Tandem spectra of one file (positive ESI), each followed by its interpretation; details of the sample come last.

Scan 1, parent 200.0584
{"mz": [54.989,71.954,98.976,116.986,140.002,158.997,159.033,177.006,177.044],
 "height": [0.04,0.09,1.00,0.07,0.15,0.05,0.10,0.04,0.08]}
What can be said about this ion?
Likely calcium adduct ion: CaC7H14NO3+. Observed at 13.6 min.

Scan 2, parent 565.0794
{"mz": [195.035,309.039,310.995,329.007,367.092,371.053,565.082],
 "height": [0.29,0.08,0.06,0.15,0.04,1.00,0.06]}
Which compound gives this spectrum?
Ranked ion formulas (unconfirmed): C28H24Cl2NaO7+ (100% of fragment height). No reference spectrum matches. Observed at 13.9 min.

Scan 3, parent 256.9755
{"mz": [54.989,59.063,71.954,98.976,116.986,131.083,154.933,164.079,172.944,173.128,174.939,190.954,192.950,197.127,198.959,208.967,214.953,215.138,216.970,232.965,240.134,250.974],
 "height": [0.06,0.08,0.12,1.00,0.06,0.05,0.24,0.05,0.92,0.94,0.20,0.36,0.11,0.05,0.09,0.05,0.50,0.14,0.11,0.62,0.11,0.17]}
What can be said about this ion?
Likely inorganic or metal-containing ion. Observed at 13.7 min.

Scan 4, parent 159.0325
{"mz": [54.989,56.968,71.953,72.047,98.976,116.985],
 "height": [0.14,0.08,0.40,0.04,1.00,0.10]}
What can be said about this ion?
Likely inorganic or metal-containing ion. Observed at 13.4 min.

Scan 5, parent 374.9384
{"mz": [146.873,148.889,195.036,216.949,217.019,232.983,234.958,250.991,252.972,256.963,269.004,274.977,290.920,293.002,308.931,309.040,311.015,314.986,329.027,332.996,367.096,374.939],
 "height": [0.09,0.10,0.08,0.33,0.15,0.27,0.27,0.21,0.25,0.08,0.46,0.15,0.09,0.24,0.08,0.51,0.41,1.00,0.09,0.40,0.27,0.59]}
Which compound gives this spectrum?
Likely inorganic or metal-containing ion. Observed at 13.5 min.

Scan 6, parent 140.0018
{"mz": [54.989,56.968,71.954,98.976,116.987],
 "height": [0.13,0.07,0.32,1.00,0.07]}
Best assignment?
Likely inorganic or metal-containing ion. Observed at 13.4 min.

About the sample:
Sample origin: Mus musculus
Treatment: control diet (maternal)
Time: 10.5 months of age
Method: QTOF positive mode
Material: plasma
Title: Metabolomics Workbench ST000779 - GNPS - Lipidomics pilot project for mice exposure to bisphenol A and high fat diets
Accession: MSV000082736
